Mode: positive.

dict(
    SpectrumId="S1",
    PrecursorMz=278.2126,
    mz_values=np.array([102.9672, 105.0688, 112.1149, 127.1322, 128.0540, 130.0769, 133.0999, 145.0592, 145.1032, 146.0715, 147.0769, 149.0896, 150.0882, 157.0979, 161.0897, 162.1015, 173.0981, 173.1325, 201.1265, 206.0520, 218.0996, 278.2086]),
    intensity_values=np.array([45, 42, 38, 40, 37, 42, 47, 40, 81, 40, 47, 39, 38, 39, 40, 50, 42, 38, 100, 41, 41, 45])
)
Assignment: Best ion formula, uncertain: C17H28NO2+. Some main peaks are unassigned, so the spectrum may be mixed. Eluted at 204 s.

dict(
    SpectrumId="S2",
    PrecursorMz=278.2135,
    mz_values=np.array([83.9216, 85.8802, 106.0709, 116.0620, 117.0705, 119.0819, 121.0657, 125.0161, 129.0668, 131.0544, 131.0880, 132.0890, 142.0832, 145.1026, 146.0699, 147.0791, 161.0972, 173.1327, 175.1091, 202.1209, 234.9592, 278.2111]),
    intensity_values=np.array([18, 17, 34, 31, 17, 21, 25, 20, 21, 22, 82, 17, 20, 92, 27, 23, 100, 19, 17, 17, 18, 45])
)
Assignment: [M+H]+ of C17H27NO2; best candidate, uncertain: Zenidolol, Cc1ccc(OCC(O)C(C)NC(C)C)c2c1CCC2. Some main peaks are unassigned, so the spectrum may be mixed. Eluted at 212 s.

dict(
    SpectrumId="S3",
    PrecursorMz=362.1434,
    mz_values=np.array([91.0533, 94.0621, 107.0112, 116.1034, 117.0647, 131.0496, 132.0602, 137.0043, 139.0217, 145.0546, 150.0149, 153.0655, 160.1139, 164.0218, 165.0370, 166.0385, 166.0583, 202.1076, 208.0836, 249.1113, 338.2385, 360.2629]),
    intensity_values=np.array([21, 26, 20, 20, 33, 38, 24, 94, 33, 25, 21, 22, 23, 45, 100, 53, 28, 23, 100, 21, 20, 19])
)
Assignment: Likely Benoxathian, COc1cccc(OC)c1OCCNCC1CSc2ccccc2O1 (C19H23NO4S, [M+H]+). Likely class: Benzene and substituted derivatives. (p = 0.83). Eluted at 213 s.
Chance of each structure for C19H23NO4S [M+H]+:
  83% Benoxathian, COc1cccc(OC)c1OCCNCC1CSc2ccccc2O1
  17% not listed
Annotated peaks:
  91.0533 C7H7+
  131.0496 C9H7O+
  137.0043 C7H5OS+
  139.0217 C7H7OS+
  160.1139 C8H18NS+
  165.0370 C9H9OS+ (*CC1CSc2ccccc2O1)
  202.1076 C9H16NO4+
  249.1113 C14H17O4+

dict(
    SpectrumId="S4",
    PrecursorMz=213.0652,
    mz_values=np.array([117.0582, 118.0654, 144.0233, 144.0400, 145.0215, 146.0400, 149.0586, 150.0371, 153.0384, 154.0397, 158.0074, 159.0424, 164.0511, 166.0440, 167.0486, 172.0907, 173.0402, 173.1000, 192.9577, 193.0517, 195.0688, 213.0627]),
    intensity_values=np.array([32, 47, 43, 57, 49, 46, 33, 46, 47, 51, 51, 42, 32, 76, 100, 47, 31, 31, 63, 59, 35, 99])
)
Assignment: Best ion formula, uncertain: C10H8F3N2+. Some main peaks are unassigned, so the spectrum may be mixed. Eluted at 215 s.

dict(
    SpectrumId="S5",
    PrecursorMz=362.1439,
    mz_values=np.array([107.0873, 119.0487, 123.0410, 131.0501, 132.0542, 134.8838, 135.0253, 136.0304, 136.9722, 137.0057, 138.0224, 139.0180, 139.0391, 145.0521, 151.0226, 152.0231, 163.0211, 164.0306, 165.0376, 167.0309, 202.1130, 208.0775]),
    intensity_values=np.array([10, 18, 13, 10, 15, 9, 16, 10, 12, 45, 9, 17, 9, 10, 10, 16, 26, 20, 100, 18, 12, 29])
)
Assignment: Likely Benoxathian, COc1cccc(OC)c1OCCNCC1CSc2ccccc2O1 (C19H23NO4S, [M+H]+). Likely class: Benzene and substituted derivatives. (p = 0.83). Eluted at 217 s.
Chance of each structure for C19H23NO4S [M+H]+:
  83% Benoxathian, COc1cccc(OC)c1OCCNCC1CSc2ccccc2O1
  17% not listed
Annotated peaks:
  119.0487 C8H7O+
  131.0501 C9H7O+
  135.0253 C8H7S+
  137.0057 C7H5OS+
  138.0224 C3H8NO3S+
  139.0391 C7H7O3+
  151.0226 C8H7OS+ (*C1CSc2ccccc2O1)
  163.0211 C9H7OS+
  165.0376 C9H9OS+ (*CC1CSc2ccccc2O1)

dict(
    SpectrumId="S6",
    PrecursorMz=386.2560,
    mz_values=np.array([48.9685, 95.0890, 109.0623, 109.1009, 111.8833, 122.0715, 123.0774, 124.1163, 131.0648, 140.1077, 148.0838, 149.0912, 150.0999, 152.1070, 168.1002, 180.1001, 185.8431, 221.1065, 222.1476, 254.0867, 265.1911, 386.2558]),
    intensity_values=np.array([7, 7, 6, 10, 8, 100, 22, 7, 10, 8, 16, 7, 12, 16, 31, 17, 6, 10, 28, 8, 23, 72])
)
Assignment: Likely buspirone, O=C1CC2(CCCC2)CC(=O)N1CCCCN1CCN(c2ncccn2)CC1 (C21H31N5O2, [M+H]+). Likely class: Diazinanes. (p = 0.84). Eluted at 219 s.
Chance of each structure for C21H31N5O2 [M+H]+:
  84% buspirone, O=C1CC2(CCCC2)CC(=O)N1CCCCN1CCN(c2ncccn2)CC1
  16% not listed
Annotated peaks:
  109.1009 C8H13+
  122.0715 C6H8N3+
  140.1077 C8H14NO+
  152.1070 C9H14NO+
  222.1476 C13H20NO2+ (*CCCCN1C(=O)CC2(CCCC2)CC1=O)
  265.1911 C15H25N2O2+
  386.2558 C21H32N5O2+ (precursor)

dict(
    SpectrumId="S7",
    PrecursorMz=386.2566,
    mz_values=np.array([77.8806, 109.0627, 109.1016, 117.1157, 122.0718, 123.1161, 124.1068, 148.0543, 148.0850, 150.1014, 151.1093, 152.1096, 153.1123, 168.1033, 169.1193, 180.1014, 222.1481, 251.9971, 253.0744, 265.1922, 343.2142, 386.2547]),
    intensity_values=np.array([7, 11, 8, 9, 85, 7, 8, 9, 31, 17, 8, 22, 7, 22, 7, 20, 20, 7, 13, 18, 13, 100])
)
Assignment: Likely buspirone, O=C1CC2(CCCC2)CC(=O)N1CCCCN1CCN(c2ncccn2)CC1 (C21H31N5O2, [M+H]+). Likely class: Diazinanes. (p = 0.77). Eluted at 220 s.
Chance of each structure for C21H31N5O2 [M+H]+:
  77% buspirone, O=C1CC2(CCCC2)CC(=O)N1CCCCN1CCN(c2ncccn2)CC1
  11% CC1CCc2c(c(O)n(CCCCN3CCN(c4ncccn4)CC3)c2O)C1
  3% O=C1CC2(CCCCC2)C(=O)N1CCCCN1CCN(c2ncccn2)CC1
  9% not listed
Annotated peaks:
  109.1016 C8H13+
  122.0718 C6H8N3+
  123.1161 C9H15+
  148.0850 C8H10N3+
  150.1014 C8H12N3+
  168.1033 C9H14NO2+ (*N1C(=O)CC2(CCCC2)CC1=O)
  180.1014 C10H14NO2+ (*CN1C(=O)CC2(CCCC2)CC1=O)
  222.1481 C13H20NO2+ (*CCCCN1C(=O)CC2(CCCC2)CC1=O)
  343.2142 C19H27N4O2+ loss of C2H5N
  386.2547 C21H32N5O2+ (precursor)

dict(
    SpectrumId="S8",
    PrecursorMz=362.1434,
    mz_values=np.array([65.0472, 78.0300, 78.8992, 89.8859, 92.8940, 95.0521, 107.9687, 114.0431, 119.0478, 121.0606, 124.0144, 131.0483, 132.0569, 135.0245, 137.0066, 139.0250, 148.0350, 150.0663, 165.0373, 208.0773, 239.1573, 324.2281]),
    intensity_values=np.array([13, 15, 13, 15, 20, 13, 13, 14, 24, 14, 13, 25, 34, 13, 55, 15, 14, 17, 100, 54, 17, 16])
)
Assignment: Likely Benoxathian, COc1cccc(OC)c1OCCNCC1CSc2ccccc2O1 (C19H23NO4S, [M+H]+). (p = 0.83). Eluted at 221 s.
Chance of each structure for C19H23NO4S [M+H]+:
  83% Benoxathian, COc1cccc(OC)c1OCCNCC1CSc2ccccc2O1
  17% not listed
Annotated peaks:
  119.0478 C8H7O+
  131.0483 C9H7O+
  135.0245 C8H7S+
  137.0066 C7H5OS+
  165.0373 C9H9OS+ (*CC1CSc2ccccc2O1)

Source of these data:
Instrument: maXis
Dose: 10 µM
Extract: methanol
Run type: standard
Study: NIH Pharmacologically Active Library
MassIVE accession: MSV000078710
